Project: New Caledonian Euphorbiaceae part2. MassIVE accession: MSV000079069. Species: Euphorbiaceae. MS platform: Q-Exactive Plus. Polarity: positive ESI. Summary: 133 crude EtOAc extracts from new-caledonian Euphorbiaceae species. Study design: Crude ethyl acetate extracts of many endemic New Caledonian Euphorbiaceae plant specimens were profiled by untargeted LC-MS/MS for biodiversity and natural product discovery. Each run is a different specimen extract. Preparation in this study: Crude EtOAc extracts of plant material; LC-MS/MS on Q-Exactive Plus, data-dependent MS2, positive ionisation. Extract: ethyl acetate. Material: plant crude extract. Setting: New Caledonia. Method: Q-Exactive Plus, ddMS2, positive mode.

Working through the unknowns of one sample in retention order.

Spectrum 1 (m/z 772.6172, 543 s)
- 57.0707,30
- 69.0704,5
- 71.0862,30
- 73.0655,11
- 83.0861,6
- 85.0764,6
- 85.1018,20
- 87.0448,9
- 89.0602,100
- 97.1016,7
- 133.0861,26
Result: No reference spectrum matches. No formula scored well. Small ions: 97.1016 C7H13+, 89.0602 C4H9O2+, 87.0448 C4H7O2+, 85.1018 C6H13+, 85.0764 C4H9N2+, 83.0861 C6H11+, 73.0655 C4H9O+, 71.0862 C5H11+, 69.0704 C5H9+, 57.0707 C4H9+.

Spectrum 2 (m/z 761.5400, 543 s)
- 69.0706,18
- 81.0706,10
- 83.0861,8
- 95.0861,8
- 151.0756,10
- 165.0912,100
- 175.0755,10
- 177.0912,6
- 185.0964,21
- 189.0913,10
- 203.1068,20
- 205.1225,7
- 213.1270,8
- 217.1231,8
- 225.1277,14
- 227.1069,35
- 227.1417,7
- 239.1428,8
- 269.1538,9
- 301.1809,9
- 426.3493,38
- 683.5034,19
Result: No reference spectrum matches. No formula scored well. Small ions: 95.0861 C7H11+, 83.0861 C6H11+, 81.0706 C6H9+, 69.0706 C5H9+.

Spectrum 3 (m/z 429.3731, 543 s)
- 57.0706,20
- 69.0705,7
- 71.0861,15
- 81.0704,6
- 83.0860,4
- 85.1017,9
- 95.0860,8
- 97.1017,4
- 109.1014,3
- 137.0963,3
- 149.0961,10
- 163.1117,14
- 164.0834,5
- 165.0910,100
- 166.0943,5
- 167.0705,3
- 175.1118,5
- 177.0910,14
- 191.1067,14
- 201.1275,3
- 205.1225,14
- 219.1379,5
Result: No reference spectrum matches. No formula scored well. Small ions: 95.0860 C7H11+, 85.1017 C6H13+, 81.0704 C6H9+, 71.0861 C5H11+, 69.0705 C5H9+, 57.0706 C4H9+.

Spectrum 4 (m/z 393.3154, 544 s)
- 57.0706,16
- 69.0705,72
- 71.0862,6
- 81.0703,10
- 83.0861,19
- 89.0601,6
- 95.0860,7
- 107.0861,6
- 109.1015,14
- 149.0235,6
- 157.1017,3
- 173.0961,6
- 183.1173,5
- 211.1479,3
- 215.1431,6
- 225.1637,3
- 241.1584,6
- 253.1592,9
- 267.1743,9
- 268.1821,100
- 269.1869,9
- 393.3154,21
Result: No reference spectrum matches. No formula scored well. Small ions: 109.1015 C8H13+, 107.0861 C8H11+, 95.0860 C7H11+, 89.0601 C4H9O2+, 83.0861 C6H11+, 81.0703 C6H9+, 71.0862 C5H11+, 69.0705 C5H9+, 57.0706 C4H9+.

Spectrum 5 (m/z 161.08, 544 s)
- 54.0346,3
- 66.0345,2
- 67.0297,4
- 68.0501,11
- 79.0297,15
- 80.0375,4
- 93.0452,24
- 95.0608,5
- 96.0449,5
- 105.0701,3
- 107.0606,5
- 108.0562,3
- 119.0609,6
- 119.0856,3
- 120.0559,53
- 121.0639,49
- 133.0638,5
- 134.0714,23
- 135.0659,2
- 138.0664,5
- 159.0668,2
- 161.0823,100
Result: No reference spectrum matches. No formula scored well. Small ions: 107.0606 C6H7N2+, 95.0608 C5H7N2+, 93.0452 C5H5N2+, 68.0501 C4H6N+, 67.0297 C3H3N2+, 54.0346 C3H4N+.

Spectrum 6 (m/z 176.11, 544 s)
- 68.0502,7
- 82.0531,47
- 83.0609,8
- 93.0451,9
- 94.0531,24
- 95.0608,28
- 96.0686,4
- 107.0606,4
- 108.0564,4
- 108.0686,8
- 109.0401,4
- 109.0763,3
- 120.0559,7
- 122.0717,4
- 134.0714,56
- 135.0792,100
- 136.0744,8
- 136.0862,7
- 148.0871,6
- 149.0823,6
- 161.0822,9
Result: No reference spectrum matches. No formula scored well.

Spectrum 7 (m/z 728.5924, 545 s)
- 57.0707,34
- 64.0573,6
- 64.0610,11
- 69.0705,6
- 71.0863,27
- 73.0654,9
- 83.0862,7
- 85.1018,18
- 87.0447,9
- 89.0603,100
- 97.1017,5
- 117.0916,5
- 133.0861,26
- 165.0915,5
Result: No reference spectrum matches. No formula scored well. Small ions: 89.0603 C4H9O2+, 87.0447 C4H7O2+, 85.1018 C6H13+, 83.0862 C6H11+, 73.0654 C4H9O+, 71.0863 C5H11+, 69.0705 C5H9+, 57.0707 C4H9+.

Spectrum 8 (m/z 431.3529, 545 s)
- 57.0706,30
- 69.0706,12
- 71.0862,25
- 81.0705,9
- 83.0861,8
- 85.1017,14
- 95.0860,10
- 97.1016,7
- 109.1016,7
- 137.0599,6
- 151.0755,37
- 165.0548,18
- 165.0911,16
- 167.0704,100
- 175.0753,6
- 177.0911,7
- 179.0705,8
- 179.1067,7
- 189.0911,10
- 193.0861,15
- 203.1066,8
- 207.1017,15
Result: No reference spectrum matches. No formula scored well. Small ions: 109.1016 C8H13+, 97.1016 C7H13+, 95.0860 C7H11+, 85.1017 C6H13+, 83.0861 C6H11+, 81.0705 C6H9+, 71.0862 C5H11+, 69.0706 C5H9+, 57.0706 C4H9+.

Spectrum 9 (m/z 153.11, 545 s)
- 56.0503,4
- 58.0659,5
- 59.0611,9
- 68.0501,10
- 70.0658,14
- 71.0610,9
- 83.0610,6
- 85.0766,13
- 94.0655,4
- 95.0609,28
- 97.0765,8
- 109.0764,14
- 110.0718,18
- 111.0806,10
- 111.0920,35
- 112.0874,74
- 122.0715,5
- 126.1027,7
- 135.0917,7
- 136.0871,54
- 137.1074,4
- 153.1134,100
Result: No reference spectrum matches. No formula scored well. Small ions: 85.0766 C4H9N2+, 71.0610 C3H7N2+, 70.0658 C4H8N+, 59.0611 C2H7N2+, 58.0659 C3H8N+, 56.0503 C3H6N+.

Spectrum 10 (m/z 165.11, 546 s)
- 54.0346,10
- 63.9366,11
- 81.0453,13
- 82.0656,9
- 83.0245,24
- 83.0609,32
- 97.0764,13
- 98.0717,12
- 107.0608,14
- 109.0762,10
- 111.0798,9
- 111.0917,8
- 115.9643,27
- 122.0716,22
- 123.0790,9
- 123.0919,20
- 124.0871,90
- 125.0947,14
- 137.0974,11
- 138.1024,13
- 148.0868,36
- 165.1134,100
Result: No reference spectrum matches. No formula scored well. Small ions: 111.0917 C6H11N2+, 97.0764 C5H9N2+, 83.0609 C4H7N2+, 82.0656 C5H8N+, 54.0346 C3H4N+.

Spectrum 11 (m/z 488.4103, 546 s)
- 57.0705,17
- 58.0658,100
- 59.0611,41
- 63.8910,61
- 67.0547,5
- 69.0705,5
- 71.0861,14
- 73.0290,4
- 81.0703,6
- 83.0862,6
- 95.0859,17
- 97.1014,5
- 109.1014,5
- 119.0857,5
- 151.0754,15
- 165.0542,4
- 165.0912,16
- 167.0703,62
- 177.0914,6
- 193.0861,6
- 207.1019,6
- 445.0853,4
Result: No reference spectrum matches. No formula scored well. Small ions: 109.1014 C8H13+, 97.1014 C7H13+, 95.0859 C7H11+, 83.0862 C6H11+, 81.0703 C6H9+, 71.0861 C5H11+, 69.0705 C5H9+, 59.0611 C2H7N2+, 58.0658 C3H8N+, 57.0705 C4H9+.

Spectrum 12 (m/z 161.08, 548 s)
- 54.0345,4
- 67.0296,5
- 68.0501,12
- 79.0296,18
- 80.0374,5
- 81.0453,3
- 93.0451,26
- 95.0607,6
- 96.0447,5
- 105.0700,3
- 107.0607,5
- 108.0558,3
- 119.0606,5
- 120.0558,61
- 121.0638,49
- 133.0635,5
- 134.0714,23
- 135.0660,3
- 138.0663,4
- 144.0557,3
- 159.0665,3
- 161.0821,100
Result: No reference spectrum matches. No formula scored well. Small ions: 107.0607 C6H7N2+, 95.0607 C5H7N2+, 93.0451 C5H5N2+, 81.0453 C4H5N2+, 68.0501 C4H6N+, 67.0296 C3H3N2+, 54.0345 C3H4N+.

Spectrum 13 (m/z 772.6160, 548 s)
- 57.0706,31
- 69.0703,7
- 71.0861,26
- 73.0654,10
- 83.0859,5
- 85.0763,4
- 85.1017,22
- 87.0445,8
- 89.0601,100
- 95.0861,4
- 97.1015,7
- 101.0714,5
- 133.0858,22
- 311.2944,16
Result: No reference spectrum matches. No formula scored well. Small ions: 101.0714 C4H9N2O+, 97.1015 C7H13+, 89.0601 C4H9O2+, 87.0445 C4H7O2+, 85.1017 C6H13+, 73.0654 C4H9O+, 71.0861 C5H11+, 69.0703 C5H9+, 57.0706 C4H9+.

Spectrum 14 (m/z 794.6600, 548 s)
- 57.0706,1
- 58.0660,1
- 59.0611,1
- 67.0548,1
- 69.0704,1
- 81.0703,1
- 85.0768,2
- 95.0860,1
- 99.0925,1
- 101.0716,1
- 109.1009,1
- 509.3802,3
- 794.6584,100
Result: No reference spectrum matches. No formula scored well. Small ions: 109.1009 C8H13+, 101.0716 C4H9N2O+, 99.0925 C5H11N2+, 95.0860 C7H11+, 85.0768 C4H9N2+, 81.0703 C6H9+, 69.0704 C5H9+, 67.0548 C5H7+, 59.0611 C2H7N2+, 58.0660 C3H8N+, 57.0706 C4H9+.

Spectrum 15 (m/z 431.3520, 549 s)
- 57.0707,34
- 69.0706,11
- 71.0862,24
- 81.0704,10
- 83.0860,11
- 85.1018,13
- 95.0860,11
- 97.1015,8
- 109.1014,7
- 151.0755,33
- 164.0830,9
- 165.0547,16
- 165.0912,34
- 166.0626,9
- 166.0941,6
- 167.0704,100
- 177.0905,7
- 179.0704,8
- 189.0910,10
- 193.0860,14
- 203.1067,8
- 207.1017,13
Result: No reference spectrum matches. No formula scored well. Small ions: 109.1014 C8H13+, 97.1015 C7H13+, 95.0860 C7H11+, 85.1018 C6H13+, 83.0860 C6H11+, 81.0704 C6H9+, 71.0862 C5H11+, 69.0706 C5H9+, 57.0707 C4H9+.

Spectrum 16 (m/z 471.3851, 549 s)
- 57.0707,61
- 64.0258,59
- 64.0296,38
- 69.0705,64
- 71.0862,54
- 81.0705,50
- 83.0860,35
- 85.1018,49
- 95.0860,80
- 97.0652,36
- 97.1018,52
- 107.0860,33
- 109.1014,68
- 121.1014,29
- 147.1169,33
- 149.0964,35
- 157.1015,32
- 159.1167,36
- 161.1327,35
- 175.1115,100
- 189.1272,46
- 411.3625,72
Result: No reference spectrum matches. No formula scored well. Small ions: 161.1327 C12H17+, 159.1167 C12H15+, 157.1015 C12H13+, 147.1169 C11H15+, 109.1014 C8H13+, 107.0860 C8H11+, 97.1018 C7H13+, 95.0860 C7H11+, 85.1018 C6H13+, 83.0860 C6H11+, 81.0705 C6H9+, 71.0862 C5H11+, 69.0705 C5H9+, 57.0707 C4H9+.

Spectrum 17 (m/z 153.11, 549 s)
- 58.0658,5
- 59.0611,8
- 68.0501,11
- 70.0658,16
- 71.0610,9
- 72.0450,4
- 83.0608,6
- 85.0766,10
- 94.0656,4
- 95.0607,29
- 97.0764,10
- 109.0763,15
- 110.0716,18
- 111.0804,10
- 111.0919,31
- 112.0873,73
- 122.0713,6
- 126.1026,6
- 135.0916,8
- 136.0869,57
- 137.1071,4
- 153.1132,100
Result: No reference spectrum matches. No formula scored well. Small ions: 85.0766 C4H9N2+, 71.0610 C3H7N2+, 70.0658 C4H8N+, 59.0611 C2H7N2+, 58.0658 C3H8N+.

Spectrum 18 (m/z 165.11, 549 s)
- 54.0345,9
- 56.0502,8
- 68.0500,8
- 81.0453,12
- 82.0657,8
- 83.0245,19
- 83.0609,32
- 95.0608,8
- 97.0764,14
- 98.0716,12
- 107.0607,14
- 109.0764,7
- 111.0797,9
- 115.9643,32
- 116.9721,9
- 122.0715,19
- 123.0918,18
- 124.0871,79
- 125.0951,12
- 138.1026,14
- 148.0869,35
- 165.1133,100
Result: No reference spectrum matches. No formula scored well. Small ions: 97.0764 C5H9N2+, 83.0609 C4H7N2+, 82.0657 C5H8N+, 68.0500 C4H6N+, 56.0502 C3H6N+, 54.0345 C3H4N+.

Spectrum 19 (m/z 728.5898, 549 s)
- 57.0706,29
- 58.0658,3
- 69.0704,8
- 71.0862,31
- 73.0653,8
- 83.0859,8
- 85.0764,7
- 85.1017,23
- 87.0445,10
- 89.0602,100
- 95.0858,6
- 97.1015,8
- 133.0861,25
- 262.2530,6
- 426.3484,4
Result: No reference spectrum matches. No formula scored well. Small ions: 97.1015 C7H13+, 95.0858 C7H11+, 89.0602 C4H9O2+, 87.0445 C4H7O2+, 85.1017 C6H13+, 85.0764 C4H9N2+, 83.0859 C6H11+, 73.0653 C4H9O+, 71.0862 C5H11+, 69.0704 C5H9+, 57.0706 C4H9+.

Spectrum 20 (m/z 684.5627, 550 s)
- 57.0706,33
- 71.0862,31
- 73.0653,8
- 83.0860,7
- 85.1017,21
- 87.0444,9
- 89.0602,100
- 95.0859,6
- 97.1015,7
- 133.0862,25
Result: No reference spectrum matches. No formula scored well. Small ions: 97.1015 C7H13+, 95.0859 C7H11+, 89.0602 C4H9O2+, 87.0444 C4H7O2+, 85.1017 C6H13+, 83.0860 C6H11+, 73.0653 C4H9O+, 71.0862 C5H11+, 57.0706 C4H9+.

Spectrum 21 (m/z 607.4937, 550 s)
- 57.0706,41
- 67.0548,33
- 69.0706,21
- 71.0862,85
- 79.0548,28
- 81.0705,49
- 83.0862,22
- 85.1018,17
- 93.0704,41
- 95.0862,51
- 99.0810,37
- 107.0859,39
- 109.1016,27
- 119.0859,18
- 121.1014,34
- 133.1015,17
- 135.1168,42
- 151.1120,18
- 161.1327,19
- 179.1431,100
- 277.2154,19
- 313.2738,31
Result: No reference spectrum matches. No formula scored well. Small ions: 161.1327 C12H17+, 135.1168 C10H15+, 133.1015 C10H13+, 119.0859 C9H11+, 109.1016 C8H13+, 107.0859 C8H11+, 99.0810 C6H11O+, 95.0862 C7H11+, 93.0704 C7H9+, 85.1018 C6H13+, 83.0862 C6H11+, 81.0705 C6H9+, 79.0548 C6H7+, 71.0862 C5H11+, 69.0706 C5H9+, 67.0548 C5H7+, 57.0706 C4H9+.

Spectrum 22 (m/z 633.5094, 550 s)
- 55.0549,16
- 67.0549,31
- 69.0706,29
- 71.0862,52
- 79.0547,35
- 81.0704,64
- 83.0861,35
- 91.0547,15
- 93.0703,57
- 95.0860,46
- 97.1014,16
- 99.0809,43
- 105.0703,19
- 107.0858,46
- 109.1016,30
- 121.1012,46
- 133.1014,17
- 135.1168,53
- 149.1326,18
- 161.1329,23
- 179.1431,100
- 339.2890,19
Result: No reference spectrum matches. No formula scored well. Small ions: 161.1329 C12H17+, 149.1326 C11H17+, 135.1168 C10H15+, 133.1014 C10H13+, 109.1016 C8H13+, 107.0858 C8H11+, 105.0703 C8H9+, 97.1014 C7H13+, 95.0860 C7H11+, 93.0703 C7H9+, 91.0547 C7H7+, 83.0861 C6H11+, 81.0704 C6H9+, 79.0547 C6H7+, 71.0862 C5H11+, 69.0706 C5H9+, 67.0549 C5H7+, 55.0549 C4H7+.
